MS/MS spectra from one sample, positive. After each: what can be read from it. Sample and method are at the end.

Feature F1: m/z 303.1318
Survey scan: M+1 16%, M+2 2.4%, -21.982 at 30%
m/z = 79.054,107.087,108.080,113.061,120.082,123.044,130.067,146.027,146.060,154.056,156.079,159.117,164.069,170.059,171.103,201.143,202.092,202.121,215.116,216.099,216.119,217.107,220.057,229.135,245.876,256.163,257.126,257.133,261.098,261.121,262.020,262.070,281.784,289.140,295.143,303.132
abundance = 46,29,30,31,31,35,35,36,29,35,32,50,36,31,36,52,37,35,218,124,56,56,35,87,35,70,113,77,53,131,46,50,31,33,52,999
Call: Mass differences fit C2H2O to 261.121, CH2O2 to 257.126. By mass alone: 130.067 C9H8N+, 120.082 C8H10N+, 113.061 C6H9O2+, 107.087 C8H11+. Possible markers: 130.067 (indole methylene). Elutes at 4.3 min. Energy setting: 15.

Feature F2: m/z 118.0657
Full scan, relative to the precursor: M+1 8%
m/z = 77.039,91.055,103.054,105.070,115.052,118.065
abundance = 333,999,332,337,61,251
ion = C6H5+ (loss of C2H3N),C7H7+ (loss of HCN),-,-,-,C8H8N+ precursor
Call: The ion is C8H8N+. A better scan would help confirm this. Elutes at 3.6 min. Energy setting: 15.

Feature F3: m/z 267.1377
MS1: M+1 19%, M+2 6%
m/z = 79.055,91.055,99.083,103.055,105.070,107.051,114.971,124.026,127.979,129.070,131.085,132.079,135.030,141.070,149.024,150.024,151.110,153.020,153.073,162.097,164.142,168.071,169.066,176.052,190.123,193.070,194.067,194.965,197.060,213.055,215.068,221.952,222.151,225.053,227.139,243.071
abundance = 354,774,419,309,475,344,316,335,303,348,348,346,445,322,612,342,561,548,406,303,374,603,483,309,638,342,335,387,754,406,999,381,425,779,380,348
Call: Best ion formula, uncertain: C18H19O2+. A better scan would help confirm this. Some main peaks are unassigned, so the spectrum may be mixed. Elutes at 3.2 min. Energy setting: 15.

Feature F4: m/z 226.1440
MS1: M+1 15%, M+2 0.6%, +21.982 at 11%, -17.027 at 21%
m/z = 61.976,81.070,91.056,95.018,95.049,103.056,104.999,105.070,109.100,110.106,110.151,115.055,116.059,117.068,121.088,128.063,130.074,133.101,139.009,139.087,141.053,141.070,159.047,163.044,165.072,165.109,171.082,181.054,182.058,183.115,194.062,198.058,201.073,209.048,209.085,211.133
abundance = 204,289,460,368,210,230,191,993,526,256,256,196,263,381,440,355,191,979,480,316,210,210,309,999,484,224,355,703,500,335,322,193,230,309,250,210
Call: Best ion formula, uncertain: C12H20NO3+. Some main peaks are unassigned, so the spectrum may be mixed. Elutes at 3.9 min. Energy setting: 15.

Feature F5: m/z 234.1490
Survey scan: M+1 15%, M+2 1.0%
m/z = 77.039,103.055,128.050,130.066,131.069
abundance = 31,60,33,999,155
ion = -,C8H7+,-,C9H8N+,-
Call: Best ion formula, uncertain: C14H20NO2+. Elutes at 2.7 min. Energy setting: 15.

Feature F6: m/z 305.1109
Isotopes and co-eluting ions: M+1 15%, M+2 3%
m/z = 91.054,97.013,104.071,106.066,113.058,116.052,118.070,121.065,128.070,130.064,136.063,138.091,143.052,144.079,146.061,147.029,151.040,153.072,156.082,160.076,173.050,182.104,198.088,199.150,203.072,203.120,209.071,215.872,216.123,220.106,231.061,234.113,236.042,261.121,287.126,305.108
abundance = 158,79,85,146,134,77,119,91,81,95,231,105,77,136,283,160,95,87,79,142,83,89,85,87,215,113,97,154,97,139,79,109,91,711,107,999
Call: Mass differences fit CO2 to 261.121. By mass alone: 156.082 C11H10N+, 106.066 C7H8N+, 104.071 C4H10NO2+. Elutes at 3.1 min. Energy setting: 15.

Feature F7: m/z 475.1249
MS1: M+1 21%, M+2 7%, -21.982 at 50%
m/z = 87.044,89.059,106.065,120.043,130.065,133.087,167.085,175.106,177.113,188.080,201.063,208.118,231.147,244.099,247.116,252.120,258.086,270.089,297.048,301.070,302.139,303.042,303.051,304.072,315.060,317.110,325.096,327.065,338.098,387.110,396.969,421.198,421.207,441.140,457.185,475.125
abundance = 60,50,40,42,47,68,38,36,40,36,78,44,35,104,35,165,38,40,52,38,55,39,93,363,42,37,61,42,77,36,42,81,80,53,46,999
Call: Mass differences fit H2S to 441.140. By mass alone: 89.059 C4H9O2+, 87.044 C4H7O2+. Elutes at 2.4 min. Energy setting: 15.

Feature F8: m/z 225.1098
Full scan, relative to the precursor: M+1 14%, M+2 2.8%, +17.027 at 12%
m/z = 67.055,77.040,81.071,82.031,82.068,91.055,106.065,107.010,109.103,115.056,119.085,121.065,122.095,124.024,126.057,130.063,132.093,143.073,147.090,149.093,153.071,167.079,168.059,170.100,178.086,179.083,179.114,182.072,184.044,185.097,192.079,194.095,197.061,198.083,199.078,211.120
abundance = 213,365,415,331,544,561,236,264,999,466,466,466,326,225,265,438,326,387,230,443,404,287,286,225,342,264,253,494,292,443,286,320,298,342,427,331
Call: By mass alone: 109.103 C8H13+, 81.071 C6H9+, 67.055 C5H7+. Elutes at 2.7 min. Energy setting: 15.

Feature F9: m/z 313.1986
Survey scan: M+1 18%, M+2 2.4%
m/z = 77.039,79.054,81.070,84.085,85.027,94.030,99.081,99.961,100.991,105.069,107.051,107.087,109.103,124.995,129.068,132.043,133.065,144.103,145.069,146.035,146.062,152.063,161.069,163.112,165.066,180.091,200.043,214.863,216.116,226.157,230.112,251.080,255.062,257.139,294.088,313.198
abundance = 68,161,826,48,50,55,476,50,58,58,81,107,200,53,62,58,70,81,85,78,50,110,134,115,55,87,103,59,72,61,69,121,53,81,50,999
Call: By mass alone: 109.103 C8H13+, 107.087 C8H11+, 81.070 C6H9+, 77.039 C6H5+. Elutes at 2.9 min. Energy setting: 15.

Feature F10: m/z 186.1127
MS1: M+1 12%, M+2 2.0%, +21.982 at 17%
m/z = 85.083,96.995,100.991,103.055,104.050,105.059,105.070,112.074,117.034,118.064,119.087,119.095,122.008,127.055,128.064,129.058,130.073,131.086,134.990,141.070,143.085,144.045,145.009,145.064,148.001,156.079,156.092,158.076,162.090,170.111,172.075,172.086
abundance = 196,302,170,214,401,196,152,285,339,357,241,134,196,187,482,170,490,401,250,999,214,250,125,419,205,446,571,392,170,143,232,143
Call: Best ion formula, uncertain: C9H16NO3+. Some main peaks are unassigned, so the spectrum may be mixed. Elutes at 3.7 min. Energy setting: 15.

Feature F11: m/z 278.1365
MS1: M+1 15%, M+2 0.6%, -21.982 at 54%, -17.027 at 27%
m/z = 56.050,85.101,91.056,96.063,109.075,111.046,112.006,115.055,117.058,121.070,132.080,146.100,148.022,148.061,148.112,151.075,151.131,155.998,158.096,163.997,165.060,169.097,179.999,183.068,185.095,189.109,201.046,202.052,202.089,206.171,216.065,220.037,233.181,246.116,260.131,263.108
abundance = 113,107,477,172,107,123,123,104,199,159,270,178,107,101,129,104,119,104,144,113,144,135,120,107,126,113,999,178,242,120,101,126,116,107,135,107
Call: Mass differences fit C6H10O4 to 132.080. By mass alone: 111.046 C6H7O2+, 85.101 C6H13+, 56.050 C3H6N+. Elutes at 4.4 min. Energy setting: 15.

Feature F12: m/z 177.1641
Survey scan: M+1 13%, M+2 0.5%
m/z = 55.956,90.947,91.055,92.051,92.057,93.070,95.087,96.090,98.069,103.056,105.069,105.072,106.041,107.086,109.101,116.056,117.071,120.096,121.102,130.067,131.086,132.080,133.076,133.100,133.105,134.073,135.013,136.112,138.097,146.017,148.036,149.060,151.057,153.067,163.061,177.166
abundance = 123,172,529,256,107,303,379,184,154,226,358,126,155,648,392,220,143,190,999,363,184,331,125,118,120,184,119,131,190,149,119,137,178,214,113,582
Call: The ion is C13H21+. Some main peaks are unassigned, so the spectrum may be mixed. Elutes at 3.7 min. Energy setting: 15.

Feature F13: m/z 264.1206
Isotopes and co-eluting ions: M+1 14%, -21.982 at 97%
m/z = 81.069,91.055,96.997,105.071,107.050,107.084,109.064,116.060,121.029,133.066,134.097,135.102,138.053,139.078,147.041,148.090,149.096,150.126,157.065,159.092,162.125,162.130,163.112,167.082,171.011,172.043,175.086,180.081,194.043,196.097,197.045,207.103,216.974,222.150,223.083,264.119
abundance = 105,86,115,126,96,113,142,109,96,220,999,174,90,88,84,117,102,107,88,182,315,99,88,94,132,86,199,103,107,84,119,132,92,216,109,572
ion = -,C7H7+,-,C8H9+,C7H7O+,-,-,-,C7H5O2+,C9H9O+,C9H12N+,-,C5H9NNaO2+,-,-,-,-,C8H17NNa+,C11H9O+,-,C9H17NNa+,C11H16N+,C11H15O+,-,-,-,-,-,C7H9NNaO4+ (loss of C5H10),-,-,C12H15O3+ (loss of H4NNaO),-,-,-,C12H19NNaO4+ precursor
Call: Best ion formula, uncertain: C12H19NNaO4+. This ion alone may not settle the call. Elutes at 3.3 min. Energy setting: 15.

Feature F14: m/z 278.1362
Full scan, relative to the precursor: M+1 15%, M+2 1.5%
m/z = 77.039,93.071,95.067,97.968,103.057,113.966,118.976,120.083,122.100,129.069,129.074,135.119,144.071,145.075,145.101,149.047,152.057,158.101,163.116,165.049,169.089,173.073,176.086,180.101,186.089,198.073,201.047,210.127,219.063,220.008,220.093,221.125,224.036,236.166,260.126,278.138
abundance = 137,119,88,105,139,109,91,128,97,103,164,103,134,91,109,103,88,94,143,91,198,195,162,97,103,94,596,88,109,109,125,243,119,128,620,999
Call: Mass differences fit H2O to 260.126, C3H9N to 219.063. By mass alone: 93.071 C7H9+. Elutes at 3.9 min. Energy setting: 15.

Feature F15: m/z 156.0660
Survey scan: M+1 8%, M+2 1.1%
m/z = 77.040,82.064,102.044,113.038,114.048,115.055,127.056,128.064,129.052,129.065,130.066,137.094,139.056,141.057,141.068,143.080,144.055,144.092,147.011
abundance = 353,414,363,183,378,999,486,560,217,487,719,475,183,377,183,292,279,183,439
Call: By mass alone: 77.040 C6H5+. Elutes at 4.0 min. Energy setting: 15.

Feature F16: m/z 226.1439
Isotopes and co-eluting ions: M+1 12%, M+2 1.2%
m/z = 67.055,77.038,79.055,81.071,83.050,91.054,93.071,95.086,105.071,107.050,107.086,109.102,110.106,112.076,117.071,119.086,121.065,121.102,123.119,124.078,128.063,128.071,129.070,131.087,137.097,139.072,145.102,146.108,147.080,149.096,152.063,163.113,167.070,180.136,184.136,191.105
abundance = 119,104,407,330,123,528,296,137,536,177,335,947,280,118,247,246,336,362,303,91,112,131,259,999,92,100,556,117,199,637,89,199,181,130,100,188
ion = C5H7+,C6H5+,C6H7+,C6H9+,C5H7O+,C7H7+,C7H9+,C7H11+,C8H9+,C7H7O+,C8H11+,C8H13+,-,-,C9H9+,C9H11+,C8H9O+,C9H13+,C9H15+,-,-,-,C10H9+ (loss of C2H11NO3),C10H11+ (loss of C2H9NO3),C9H13O+ (loss of C3H7NO2),-,C11H13+ (loss of CH7NO3),-,C10H11O+ (loss of C2H9NO2),C10H13O+ (loss of C2H7NO2),-,C11H15O+ (loss of CH5NO2),C9H11O3+ (loss of C3H9N),-,-,-
Call: Best ion formula, uncertain: C12H20NO3+. A better scan would help confirm this. Elutes at 2.6 min. Energy setting: 15.

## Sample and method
MS platform: Waters SYNAPT G2-S
